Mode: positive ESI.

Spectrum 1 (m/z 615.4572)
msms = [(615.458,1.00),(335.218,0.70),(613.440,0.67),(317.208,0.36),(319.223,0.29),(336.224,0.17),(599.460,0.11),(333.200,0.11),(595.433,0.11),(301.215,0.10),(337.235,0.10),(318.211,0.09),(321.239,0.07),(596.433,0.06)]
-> C36H64NaO6+; most likely C36H64O6 as [M+Na]+. No structure assigned. Retention 479 s.

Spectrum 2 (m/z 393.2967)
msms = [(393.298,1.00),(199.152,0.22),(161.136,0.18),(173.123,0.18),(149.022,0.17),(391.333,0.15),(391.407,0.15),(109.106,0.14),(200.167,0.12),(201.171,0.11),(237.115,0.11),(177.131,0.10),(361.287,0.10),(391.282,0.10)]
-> Composition C24H41O4+; not identified further. A better scan would help confirm this. Much of the strong signal is not assigned to this ion. Retention 461 s.

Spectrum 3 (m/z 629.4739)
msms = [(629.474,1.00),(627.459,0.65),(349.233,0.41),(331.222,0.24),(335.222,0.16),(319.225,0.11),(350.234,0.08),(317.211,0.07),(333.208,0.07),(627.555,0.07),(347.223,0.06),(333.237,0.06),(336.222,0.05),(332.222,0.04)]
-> Best ion formula, uncertain: C37H66NaO6+. Another ion of the same compound would help confirm this. Retention 511 s.

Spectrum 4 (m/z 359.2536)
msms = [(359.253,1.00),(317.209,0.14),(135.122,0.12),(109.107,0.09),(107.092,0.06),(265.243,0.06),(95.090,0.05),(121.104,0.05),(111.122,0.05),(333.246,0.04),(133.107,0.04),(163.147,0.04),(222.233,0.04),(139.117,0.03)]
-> Best ion formula, uncertain: C21H36NaO3+. A better scan would help confirm this. Retention 447 s.

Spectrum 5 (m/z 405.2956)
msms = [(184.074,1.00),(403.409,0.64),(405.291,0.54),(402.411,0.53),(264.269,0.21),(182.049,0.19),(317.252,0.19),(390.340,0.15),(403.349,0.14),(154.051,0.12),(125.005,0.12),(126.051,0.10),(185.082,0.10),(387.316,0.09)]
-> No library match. Formula: undetermined. Retention 489 s.

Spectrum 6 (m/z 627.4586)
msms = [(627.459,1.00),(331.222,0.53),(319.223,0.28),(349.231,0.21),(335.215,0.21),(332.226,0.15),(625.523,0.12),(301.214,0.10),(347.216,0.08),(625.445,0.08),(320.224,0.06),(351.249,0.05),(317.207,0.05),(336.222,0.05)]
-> Best ion formula, uncertain: C39H63O6+. A better scan would help confirm this. Retention 513 s.

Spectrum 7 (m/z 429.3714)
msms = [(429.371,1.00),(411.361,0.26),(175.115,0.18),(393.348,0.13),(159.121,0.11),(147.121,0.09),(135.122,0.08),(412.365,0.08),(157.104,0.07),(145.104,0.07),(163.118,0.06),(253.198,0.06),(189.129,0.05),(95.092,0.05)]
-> Composition C29H49O2+; not identified further. A better scan would help confirm this. Retention 503 s.

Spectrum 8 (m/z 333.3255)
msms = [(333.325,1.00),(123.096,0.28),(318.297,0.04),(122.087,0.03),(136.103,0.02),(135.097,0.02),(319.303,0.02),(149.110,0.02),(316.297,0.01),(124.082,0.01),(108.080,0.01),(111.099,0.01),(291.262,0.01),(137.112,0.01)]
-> Composition C22H41N2+; not identified further. A better scan would help confirm this. Retention 536 s.

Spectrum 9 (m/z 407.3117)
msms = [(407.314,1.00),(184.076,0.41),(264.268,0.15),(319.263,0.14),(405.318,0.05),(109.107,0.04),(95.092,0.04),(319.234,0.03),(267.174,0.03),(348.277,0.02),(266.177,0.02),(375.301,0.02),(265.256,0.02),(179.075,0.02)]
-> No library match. Formula: undetermined. Retention 505 s.

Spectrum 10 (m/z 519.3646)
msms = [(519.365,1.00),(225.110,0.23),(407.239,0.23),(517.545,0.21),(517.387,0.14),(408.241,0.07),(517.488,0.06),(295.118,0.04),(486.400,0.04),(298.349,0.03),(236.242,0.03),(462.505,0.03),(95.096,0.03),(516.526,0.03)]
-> Best ion formula, uncertain: C29H52NaO6+. A better scan would help confirm this. Retention 520 s.

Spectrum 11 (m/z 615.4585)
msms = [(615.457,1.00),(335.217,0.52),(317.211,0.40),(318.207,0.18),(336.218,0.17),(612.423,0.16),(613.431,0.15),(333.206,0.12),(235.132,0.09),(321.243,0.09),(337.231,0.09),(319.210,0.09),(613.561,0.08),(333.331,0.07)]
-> C36H64NaO6+; most likely C36H64O6 as [M+Na]+. No structure assigned. A better scan would help confirm this. Retention 489 s.

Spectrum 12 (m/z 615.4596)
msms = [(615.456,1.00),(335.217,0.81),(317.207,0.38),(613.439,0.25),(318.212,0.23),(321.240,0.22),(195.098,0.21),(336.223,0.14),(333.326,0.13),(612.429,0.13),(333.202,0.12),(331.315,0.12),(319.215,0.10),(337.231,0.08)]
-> C36H64NaO6+; most likely C36H64O6 as [M+Na]+. No structure assigned. A better scan would help confirm this. Retention 491 s.

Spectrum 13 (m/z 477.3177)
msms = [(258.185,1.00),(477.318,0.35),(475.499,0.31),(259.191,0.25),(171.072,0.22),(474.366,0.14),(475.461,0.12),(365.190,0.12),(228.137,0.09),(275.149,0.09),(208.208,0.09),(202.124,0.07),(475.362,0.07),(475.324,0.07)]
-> Best ion formula, uncertain: C26H46NaO6+. A better scan would help confirm this. Retention 491 s.

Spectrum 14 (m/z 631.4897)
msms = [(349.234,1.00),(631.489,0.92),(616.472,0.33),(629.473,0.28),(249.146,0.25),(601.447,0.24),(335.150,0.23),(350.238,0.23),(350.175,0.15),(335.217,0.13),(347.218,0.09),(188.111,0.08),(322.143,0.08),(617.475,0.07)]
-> C37H68NaO6+; most likely C37H68O6 as [M+Na]+. No structure assigned. Class: Glycerolipids. A better scan would help confirm this. Retention 534 s.

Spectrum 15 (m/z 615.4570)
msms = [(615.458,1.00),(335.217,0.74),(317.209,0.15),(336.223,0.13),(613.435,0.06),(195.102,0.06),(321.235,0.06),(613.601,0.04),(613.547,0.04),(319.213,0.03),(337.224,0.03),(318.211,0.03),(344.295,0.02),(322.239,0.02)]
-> Fragment formulas: 335.217 C18H32NaO4+, 195.102 C11H15O3+. Best ion formula, uncertain: C36H64NaO6+. Retention 494 s.

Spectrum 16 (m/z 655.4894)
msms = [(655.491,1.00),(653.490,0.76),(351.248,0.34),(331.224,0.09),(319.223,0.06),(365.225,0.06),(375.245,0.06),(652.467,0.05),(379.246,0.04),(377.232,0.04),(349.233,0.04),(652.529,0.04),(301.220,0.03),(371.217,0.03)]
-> Best ion formula, uncertain: C39H68NaO6+. A better scan would help confirm this. Retention 526 s.

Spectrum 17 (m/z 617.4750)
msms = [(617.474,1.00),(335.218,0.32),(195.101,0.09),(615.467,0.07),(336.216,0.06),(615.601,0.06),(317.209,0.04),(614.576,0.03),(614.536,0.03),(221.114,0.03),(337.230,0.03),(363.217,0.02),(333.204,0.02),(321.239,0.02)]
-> C36H66NaO6+; most likely C36H66O6 as [M+Na]+. No structure assigned. Class: Fatty Acyls. A better scan would help confirm this. Retention 511 s.

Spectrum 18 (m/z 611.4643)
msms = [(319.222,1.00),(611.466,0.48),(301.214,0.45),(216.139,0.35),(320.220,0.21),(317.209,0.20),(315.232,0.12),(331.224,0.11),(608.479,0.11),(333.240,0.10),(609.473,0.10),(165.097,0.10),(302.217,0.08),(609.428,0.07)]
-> C37H64NaO5+; most likely C37H64O5 as [M+Na]+. No structure assigned. A better scan would help confirm this. Retention 535 s.

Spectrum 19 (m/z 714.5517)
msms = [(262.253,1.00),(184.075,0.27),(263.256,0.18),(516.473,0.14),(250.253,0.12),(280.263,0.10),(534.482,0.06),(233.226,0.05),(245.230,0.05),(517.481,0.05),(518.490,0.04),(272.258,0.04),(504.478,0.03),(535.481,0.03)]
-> Fragment formulas: 262.253 C18H32N+, 184.075 C12H10NO+. Tentatively the lipid HexCer 34:2;O3 (C40H75NO9, [M+H]+). Retention 496 s.

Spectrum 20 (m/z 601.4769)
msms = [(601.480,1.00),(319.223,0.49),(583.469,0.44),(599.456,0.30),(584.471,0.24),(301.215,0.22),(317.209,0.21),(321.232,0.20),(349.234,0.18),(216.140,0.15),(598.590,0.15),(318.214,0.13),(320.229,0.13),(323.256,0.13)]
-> C36H66NaO5+; most likely C36H66O5 as [M+Na]+. No structure assigned. A better scan would help confirm this. Retention 527 s.
Possible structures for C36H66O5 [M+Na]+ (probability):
  CCCCCCC(O)CC=CCCCCCCCC(=O)OC(=O)CCCCCCCC=CCC(O)CCCCCC: 0.16
  CCCCCCC(O)CC=CCCCCCCCC(=O)OC(CC=CCCCCCCCC(=O)O)CCCCCC: 0.08
  CCCCCCC(CC=CCCCCCCCC(=O)O)OC(CC=CCCCCCCCC(=O)O)CCCCCC: 0.04
  CCCCCC=CCC(CCCCCCCCC(=O)O)OC(CC=CCCCCC)CCCCCCCCC(=O)O: 0.04
  10-[(Z)-10-hydroxyoctadec-12-enoyl]oxyoctadec-12-enoic acid, CCCCCC=CCC(O)CCCCCCCCC(=O)OC(CC=CCCCCC)CCCCCCCCC(=O)O: 0.04
  something else: 0.64

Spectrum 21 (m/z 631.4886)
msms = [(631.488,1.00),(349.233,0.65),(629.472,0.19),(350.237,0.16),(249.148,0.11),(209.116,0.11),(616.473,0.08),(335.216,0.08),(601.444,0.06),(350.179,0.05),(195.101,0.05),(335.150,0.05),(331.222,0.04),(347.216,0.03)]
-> C37H68NaO6+; most likely C37H68O6 as [M+Na]+. No structure assigned. Class: Glycerolipids. A better scan would help confirm this. Retention 536 s.

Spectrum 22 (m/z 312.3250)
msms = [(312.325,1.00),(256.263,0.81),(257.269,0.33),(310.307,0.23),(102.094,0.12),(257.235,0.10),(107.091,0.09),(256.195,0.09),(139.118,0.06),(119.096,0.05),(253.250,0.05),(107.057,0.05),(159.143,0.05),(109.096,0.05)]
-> Best ion formula, uncertain: C20H42NO+. A better scan would help confirm this. Retention 471 s.

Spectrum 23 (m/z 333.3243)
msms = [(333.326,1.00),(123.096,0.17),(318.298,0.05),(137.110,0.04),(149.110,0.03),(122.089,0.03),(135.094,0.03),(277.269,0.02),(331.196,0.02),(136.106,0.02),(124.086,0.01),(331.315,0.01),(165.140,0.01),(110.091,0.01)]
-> Composition C22H41N2+; not identified further. A better scan would help confirm this. Retention 538 s.

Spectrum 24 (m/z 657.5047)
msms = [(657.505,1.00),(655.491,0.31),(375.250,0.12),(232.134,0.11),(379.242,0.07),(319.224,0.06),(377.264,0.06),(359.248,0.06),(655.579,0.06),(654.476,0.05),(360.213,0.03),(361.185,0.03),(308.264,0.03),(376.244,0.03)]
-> Best ion formula, uncertain: C39H70NaO6+. A better scan would help confirm this. Retention 541 s.

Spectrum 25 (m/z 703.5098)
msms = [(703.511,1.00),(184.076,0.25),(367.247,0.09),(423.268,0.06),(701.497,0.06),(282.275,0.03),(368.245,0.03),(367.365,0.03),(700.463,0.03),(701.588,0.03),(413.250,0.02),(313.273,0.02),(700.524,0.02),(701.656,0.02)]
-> Best ion formula, uncertain: C41H72N2O5P+. Another ion of the same compound would help confirm this. Retention 490 s.

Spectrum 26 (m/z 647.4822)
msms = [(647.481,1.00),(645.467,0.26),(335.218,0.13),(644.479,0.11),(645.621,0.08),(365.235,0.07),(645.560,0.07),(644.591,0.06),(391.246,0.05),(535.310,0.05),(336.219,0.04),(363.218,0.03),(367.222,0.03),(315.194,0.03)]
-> Best ion formula, uncertain: C37H68NaO7+. A better scan would help confirm this. Retention 522 s.

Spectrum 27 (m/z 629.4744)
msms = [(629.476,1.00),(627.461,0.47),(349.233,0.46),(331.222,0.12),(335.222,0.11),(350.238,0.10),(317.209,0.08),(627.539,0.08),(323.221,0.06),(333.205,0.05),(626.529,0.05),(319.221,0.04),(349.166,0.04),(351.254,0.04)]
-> Best ion formula, uncertain: C37H66NaO6+. Another ion of the same compound would help confirm this. Retention 511 s.

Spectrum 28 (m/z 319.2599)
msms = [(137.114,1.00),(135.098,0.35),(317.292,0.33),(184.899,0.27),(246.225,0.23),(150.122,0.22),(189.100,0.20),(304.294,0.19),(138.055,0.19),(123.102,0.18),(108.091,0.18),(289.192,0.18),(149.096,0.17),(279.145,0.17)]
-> Composition C19H36NaO2+; not identified further. Another ion of the same compound would help confirm this. Retention 501 s.

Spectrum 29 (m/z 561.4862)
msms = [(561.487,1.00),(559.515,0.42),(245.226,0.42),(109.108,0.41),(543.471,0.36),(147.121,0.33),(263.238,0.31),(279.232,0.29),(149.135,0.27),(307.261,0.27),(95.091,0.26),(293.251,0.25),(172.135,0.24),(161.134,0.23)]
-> Main product ions: 279.232 C18H31O2+, 263.238 C18H31O+, 245.226 C18H29+. Composition C36H65O4+; not identified further. Much of the strong signal is not assigned to this ion. Retention 437 s.

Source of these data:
Source given for the study: animalia
Instrument: maXis
Preparation in this study: Bile extracts, positive mode LC-MS/MS on a Bruker maXis instrument.
Method: positive mode LC-MS/MS, maXis
Material: bile
Dataset: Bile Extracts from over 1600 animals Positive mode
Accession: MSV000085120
